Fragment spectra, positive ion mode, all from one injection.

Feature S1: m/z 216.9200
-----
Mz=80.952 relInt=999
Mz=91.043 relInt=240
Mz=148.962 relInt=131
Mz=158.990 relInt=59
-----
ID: Likely inorganic or metal-containing ion. This scan alone may not settle the call. It comes off at 1.8 min.

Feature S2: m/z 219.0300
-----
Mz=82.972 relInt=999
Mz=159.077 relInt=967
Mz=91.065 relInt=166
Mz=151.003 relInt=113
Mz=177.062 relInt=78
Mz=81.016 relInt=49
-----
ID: Likely inorganic or metal-containing ion. This scan alone may not settle the call. It comes off at 1.8 min.

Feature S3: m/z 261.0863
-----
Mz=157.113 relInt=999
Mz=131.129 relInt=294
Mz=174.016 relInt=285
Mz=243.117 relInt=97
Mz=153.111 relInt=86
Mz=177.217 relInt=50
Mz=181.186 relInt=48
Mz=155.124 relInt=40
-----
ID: The ion is C8H18N2NaO4S+. This scan alone may not settle the call. Much of the strong signal is not assigned to this ion. It comes off at 1.8 min.

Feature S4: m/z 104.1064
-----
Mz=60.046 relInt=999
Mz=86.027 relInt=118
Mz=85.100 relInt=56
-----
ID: Tentative composition C5H14NO+. This scan alone may not settle the call. Much of the strong signal is not assigned to this ion. It comes off at 1.9 min.

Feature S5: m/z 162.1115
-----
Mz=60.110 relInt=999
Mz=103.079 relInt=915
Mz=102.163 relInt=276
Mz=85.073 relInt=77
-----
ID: Tentative composition C7H16NO3+. This scan alone may not settle the call. Much of the strong signal is not assigned to this ion. It comes off at 1.9 min.

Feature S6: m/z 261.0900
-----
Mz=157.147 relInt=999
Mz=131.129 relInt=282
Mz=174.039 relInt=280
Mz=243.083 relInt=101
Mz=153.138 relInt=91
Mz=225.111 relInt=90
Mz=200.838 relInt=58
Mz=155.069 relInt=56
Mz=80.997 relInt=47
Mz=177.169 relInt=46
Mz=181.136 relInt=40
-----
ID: Tentative composition C8H18N2NaO4S+. This scan alone may not settle the call. Much of the strong signal is not assigned to this ion. It comes off at 1.9 min.

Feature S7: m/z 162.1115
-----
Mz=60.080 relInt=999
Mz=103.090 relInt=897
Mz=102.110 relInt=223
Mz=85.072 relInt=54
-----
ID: Tentative composition C7H16NO3+. This scan alone may not settle the call. Much of the strong signal is not assigned to this ion. It comes off at 1.9 min.

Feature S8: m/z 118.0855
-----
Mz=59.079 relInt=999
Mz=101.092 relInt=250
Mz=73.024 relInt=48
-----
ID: Tentative composition C5H12NO2+. Much of the strong signal is not assigned to this ion. It comes off at 1.9 min.

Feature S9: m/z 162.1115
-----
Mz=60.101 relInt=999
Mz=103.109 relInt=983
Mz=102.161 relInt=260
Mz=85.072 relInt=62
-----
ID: Tentative composition C7H16NO3+. This scan alone may not settle the call. Much of the strong signal is not assigned to this ion. It comes off at 1.9 min.

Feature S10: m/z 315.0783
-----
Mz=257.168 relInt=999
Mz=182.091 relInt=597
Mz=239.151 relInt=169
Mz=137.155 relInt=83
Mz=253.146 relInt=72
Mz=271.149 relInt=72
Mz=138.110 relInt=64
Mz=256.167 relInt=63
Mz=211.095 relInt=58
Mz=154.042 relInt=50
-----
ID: Tentative composition C10H16N2NaO8+. This scan alone may not settle the call. Much of the strong signal is not assigned to this ion. It comes off at 1.9 min.

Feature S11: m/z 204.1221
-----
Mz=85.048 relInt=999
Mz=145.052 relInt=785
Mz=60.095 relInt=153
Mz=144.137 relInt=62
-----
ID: The ion is C9H18NO4+. This scan alone may not settle the call. It comes off at 2.0 min.

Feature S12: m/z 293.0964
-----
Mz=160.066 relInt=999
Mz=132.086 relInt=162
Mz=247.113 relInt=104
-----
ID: The ion is C10H17N2O8+. This scan alone may not settle the call. Much of the strong signal is not assigned to this ion. It comes off at 2.0 min.

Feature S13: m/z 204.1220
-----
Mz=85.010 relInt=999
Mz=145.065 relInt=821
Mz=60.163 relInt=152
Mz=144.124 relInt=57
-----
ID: Tentative composition C9H18NO4+. This scan alone may not settle the call. Much of the strong signal is not assigned to this ion. It comes off at 2.0 min.

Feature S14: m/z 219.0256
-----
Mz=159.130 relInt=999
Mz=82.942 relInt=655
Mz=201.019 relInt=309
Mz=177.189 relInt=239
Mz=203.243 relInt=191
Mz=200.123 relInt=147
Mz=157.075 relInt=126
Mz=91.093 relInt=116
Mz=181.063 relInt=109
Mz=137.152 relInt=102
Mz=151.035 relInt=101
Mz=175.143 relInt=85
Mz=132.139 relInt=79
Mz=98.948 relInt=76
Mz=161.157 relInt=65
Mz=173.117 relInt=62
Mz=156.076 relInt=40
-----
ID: Likely inorganic or metal-containing ion. This scan alone may not settle the call. It comes off at 2.1 min.

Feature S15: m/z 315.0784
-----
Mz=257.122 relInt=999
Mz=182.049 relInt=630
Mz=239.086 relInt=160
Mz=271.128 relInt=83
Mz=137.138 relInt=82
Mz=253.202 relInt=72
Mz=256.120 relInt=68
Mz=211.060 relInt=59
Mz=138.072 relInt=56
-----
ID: Tentative composition C10H16N2NaO8+. This scan alone may not settle the call. Much of the strong signal is not assigned to this ion. It comes off at 2.6 min.

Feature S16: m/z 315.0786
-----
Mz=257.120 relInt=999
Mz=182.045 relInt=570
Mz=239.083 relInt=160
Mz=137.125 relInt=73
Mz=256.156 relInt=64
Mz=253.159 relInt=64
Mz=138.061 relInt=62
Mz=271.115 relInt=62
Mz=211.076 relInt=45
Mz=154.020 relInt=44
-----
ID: Tentative composition C10H16N2NaO8+. This scan alone may not settle the call. Much of the strong signal is not assigned to this ion. It comes off at 3.5 min.

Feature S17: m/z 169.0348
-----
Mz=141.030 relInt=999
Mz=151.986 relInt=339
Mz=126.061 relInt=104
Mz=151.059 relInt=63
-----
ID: Tentative composition C5H5N4O3+. This scan alone may not settle the call. It comes off at 3.5 min.

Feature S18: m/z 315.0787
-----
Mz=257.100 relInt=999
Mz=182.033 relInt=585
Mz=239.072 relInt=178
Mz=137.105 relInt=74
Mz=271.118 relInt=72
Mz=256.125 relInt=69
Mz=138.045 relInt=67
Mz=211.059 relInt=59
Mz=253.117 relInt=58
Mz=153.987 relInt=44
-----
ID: Tentative composition C10H16N2NaO8+. This scan alone may not settle the call. Much of the strong signal is not assigned to this ion. It comes off at 3.8 min.

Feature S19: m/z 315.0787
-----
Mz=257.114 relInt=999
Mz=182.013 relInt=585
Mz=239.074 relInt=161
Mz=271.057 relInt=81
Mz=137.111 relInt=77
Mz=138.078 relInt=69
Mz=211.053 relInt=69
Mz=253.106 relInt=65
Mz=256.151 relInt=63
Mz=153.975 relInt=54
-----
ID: Tentative composition C10H16N2NaO8+. This scan alone may not settle the call. Much of the strong signal is not assigned to this ion. It comes off at 4.6 min.

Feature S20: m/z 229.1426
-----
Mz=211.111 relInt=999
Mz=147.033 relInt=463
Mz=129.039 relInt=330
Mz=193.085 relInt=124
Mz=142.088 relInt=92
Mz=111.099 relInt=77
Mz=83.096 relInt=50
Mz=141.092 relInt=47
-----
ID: Tentative composition C12H21O4+. This scan alone may not settle the call. Much of the strong signal is not assigned to this ion. It comes off at 5.1 min.

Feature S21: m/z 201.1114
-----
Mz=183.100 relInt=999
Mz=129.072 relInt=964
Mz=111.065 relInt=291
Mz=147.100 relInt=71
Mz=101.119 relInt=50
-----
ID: Tentative composition C10H17O4+. This scan alone may not settle the call. It comes off at 5.1 min.

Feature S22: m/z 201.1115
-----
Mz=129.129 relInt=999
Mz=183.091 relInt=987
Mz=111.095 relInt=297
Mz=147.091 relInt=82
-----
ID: Tentative composition C10H17O4+. This scan alone may not settle the call. Much of the strong signal is not assigned to this ion. It comes off at 5.6 min.

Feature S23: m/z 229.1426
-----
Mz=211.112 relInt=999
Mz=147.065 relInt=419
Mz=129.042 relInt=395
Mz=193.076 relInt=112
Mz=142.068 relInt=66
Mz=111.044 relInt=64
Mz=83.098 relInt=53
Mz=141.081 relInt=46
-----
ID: The ion is C12H21O4+. This scan alone may not settle the call. Much of the strong signal is not assigned to this ion. It comes off at 5.8 min.

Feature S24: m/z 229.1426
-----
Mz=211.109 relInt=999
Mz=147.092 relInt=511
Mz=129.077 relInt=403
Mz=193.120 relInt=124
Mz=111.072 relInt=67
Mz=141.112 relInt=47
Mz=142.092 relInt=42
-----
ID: Tentative composition C12H21O4+. This scan alone may not settle the call. Much of the strong signal is not assigned to this ion. It comes off at 6.2 min.

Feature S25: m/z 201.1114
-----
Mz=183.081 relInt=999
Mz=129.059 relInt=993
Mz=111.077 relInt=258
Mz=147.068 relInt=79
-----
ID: Tentative composition C10H17O4+. This scan alone may not settle the call. Much of the strong signal is not assigned to this ion. It comes off at 6.2 min.

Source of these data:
Sample origin: Homo sapiens
Instrument: LTQ Orbitrap Velos (Thermo Scientific)
Study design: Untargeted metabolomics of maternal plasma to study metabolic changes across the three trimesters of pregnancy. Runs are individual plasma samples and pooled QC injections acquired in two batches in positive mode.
Material: maternal plasma
Title: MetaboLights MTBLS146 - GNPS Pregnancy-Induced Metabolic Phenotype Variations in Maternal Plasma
